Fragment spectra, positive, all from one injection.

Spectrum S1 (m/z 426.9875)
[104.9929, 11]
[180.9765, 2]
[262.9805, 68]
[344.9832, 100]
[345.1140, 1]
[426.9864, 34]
Likely inorganic or metal-containing ion. Estimated probability 0.80. Elutes at 0.4 min.

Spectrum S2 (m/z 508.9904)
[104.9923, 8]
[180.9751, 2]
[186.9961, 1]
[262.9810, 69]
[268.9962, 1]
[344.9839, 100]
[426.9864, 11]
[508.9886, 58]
Likely inorganic or metal-containing ion. Estimated probability 0.80. Elutes at 0.4 min.

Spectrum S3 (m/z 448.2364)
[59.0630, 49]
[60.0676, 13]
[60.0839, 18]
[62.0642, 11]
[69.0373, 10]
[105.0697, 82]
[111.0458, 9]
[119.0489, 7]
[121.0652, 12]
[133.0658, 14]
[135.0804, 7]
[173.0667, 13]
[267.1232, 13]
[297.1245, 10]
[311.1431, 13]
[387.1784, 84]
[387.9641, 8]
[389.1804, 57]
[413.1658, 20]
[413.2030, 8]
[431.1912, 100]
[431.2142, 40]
By mass alone: 121.0652 C8H9O+, 105.0697 C8H9+. Elutes at 0.5 min.

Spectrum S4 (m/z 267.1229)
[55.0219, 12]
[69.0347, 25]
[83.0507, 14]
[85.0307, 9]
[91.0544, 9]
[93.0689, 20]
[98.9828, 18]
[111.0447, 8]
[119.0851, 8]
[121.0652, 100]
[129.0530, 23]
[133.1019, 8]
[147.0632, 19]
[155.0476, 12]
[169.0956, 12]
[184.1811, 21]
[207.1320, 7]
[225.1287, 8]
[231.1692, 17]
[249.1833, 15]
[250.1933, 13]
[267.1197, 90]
Candidate ion formulas, none certain: C14H19O5+ (score 0.36, explains 37%). Neutral losses: C6H10O4 to 121.0652. By mass alone: 133.1019 C10H13+, 121.0652 C8H9O+, 119.0851 C9H11+, 111.0447 C6H7O2+, 91.0544 C7H7+. Elutes at 0.5 min.

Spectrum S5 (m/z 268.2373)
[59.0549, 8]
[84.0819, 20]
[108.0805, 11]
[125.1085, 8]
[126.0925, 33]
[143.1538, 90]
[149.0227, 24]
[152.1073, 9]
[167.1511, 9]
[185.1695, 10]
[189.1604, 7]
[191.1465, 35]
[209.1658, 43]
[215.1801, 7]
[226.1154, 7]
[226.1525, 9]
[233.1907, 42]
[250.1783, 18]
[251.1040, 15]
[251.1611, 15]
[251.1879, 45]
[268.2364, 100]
By mass alone: 152.1073 C9H14NO+, 143.1538 C8H19N2+, 108.0805 C7H10N+. Elutes at 0.9 min.

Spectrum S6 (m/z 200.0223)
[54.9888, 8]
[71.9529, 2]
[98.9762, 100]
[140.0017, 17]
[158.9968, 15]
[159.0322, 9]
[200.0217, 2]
Probably not a sample metabolite as such: calcium adduct ion, CaC6H10NO4+. Estimated probability 0.80. Elutes at 0.9 min.

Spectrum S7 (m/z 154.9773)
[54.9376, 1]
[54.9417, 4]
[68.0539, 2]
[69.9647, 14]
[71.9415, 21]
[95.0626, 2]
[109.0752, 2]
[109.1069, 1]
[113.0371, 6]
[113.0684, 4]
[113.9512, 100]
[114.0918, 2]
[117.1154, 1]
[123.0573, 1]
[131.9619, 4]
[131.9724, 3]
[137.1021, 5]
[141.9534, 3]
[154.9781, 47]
Likely inorganic or metal-containing ion. Estimated probability 0.80. Elutes at 1.1 min.

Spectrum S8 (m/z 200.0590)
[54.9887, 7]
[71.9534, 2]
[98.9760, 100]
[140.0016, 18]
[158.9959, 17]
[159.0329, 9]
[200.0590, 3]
Probably not a sample metabolite as such: calcium adduct ion, CaC7H14NO3+. Estimated probability 0.58. Elutes at 1.5 min.

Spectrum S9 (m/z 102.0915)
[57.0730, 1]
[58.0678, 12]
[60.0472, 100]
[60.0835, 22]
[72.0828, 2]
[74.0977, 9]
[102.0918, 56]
Tentative composition C5H12NO+. Elutes at 1.6 min.

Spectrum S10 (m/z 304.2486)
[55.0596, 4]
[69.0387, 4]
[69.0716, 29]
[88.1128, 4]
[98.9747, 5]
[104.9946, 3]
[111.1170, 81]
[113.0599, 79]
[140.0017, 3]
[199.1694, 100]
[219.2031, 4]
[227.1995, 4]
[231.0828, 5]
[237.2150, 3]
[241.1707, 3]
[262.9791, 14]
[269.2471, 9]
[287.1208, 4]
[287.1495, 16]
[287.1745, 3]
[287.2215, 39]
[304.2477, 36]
Likely 2,2,4-Trimethyl-1,3-pentadienol diisobutyrate, CC(C)C(=O)OCC(C)(C)C(OC(=O)C(C)C)C(C)C (C16H30O4, [M+NH4]+). Class: Carboxylic acids and derivatives. Estimated probability 0.85. Elutes at 1.6 min.
Peak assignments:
- 111.1170: C8H15+ loss of C8H19NO4
- 113.0599: C6H9O2+ loss of C10H25NO2
- 199.1694: C12H23O2+ loss of C4H11NO2
- 287.2215: C16H31O4+ loss of NH3
- 304.2477: C16H34NO4+ precursor
Structure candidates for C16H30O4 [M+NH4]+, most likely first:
- 2,2,4-Trimethyl-1,3-pentadienol diisobutyrate, CC(C)C(=O)OCC(C)(C)C(OC(=O)C(C)C)C(C)C (85%)
- something else (15%)

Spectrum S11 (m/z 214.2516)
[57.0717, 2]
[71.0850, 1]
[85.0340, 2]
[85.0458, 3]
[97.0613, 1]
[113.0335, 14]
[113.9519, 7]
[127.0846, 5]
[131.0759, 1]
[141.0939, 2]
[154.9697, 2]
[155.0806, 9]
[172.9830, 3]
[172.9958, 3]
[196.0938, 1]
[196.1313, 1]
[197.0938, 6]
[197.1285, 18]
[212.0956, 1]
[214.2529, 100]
Tentative composition C14H32N+. Elutes at 2.3 min.

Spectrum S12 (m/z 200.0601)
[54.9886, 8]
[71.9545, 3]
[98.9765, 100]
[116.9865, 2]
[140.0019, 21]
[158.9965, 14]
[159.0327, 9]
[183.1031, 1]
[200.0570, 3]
Probably not a sample metabolite as such: calcium adduct ion, CaC7H14NO3+. Estimated probability 0.58. Elutes at 2.4 min.

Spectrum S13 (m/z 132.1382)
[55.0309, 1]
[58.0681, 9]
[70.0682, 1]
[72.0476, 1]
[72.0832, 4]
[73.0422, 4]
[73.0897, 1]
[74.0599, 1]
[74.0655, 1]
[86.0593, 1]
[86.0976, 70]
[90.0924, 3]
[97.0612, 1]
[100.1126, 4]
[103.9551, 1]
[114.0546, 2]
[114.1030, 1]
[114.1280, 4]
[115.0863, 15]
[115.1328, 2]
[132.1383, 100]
Tentative composition C7H18NO+. This spectrum alone may not be enough to confirm it. Elutes at 2.6 min.

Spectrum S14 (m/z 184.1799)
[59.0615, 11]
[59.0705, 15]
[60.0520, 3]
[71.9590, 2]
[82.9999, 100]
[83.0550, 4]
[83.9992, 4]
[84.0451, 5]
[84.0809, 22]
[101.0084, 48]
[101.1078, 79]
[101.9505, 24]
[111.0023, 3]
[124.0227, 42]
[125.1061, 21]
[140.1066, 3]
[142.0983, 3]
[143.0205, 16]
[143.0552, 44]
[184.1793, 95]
Tentative composition C10H22N3+. This ion alone may not settle the call. Elutes at 2.6 min.

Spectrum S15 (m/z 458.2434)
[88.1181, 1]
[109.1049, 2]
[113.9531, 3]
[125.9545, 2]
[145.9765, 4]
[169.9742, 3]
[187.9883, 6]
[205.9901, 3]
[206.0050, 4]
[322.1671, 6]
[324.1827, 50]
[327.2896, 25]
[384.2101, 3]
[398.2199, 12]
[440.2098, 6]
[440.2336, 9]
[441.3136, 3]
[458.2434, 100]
Neutral losses: H2O to 440.2336, C2H4O2 to 398.2199. Elutes at 3.2 min.

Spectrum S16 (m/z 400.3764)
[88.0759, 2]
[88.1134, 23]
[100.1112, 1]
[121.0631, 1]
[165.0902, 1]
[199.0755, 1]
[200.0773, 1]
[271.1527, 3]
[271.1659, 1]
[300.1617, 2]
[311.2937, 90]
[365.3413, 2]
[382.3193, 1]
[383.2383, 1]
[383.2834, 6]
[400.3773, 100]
Candidate ion formulas, none certain: C24H50NO3+ (score 0.42, explains 49%). Elutes at 3.2 min.

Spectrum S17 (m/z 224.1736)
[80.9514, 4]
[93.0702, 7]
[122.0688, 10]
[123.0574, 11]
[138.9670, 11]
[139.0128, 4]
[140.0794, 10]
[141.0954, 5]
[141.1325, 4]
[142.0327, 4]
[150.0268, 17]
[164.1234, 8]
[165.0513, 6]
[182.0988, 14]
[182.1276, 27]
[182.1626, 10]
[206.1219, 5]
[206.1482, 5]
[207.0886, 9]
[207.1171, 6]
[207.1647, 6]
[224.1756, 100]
Neutral losses: C2H2O to 182.1626, C3H6 to 182.1276. Elutes at 3.6 min.

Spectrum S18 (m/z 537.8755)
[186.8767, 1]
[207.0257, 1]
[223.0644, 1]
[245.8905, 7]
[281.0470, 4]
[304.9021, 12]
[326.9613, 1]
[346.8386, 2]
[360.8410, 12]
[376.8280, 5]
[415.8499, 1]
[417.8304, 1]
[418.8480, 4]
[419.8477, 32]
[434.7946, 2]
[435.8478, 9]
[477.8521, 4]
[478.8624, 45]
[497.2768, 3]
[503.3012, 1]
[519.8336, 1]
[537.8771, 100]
Likely inorganic or metal-containing ion. Estimated probability 0.80. Elutes at 4.2 min.

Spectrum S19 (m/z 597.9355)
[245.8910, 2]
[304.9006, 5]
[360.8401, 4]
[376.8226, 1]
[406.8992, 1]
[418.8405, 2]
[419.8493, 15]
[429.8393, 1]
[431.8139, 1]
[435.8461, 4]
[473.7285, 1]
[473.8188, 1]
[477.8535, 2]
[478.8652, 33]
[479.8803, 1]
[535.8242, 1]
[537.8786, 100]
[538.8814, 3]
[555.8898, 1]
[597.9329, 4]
Likely inorganic or metal-containing ion. Estimated probability 0.80. Elutes at 4.2 min.

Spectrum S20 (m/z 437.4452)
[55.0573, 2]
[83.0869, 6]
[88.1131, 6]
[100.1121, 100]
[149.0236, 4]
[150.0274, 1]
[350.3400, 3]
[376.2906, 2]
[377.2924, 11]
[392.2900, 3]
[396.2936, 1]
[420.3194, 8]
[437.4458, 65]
Ion C28H57N2O+, likely [M+H]+ of C28H56N2O; structure open. Estimated probability 0.88. Elutes at 4.5 min.
Peak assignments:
- 100.1121: C6H14N+
- 437.4458: C28H57N2O+ precursor

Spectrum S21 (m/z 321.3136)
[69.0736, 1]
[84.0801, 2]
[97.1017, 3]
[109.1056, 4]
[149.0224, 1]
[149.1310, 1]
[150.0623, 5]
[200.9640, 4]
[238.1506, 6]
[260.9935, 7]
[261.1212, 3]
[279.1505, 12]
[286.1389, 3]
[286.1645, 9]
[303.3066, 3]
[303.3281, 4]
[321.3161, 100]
By mass alone: 97.1017 C7H13+, 84.0801 C5H10N+. Commonly read as 84.0801 (lysine or pipecolate immonium), though other structures fit. Elutes at 4.5 min.

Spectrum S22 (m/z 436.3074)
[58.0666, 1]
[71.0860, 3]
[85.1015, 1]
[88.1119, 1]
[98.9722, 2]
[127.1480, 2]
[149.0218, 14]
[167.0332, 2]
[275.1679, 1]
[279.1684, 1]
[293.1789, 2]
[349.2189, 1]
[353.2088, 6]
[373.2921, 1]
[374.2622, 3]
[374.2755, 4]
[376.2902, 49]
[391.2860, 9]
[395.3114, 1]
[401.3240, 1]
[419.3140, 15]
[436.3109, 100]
Neutral losses: CH3NO to 391.2860. By mass alone: 71.0860 C5H11+. Elutes at 4.5 min.

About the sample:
Material: lipid standards
Method: positive mode
Run type: standard
Title: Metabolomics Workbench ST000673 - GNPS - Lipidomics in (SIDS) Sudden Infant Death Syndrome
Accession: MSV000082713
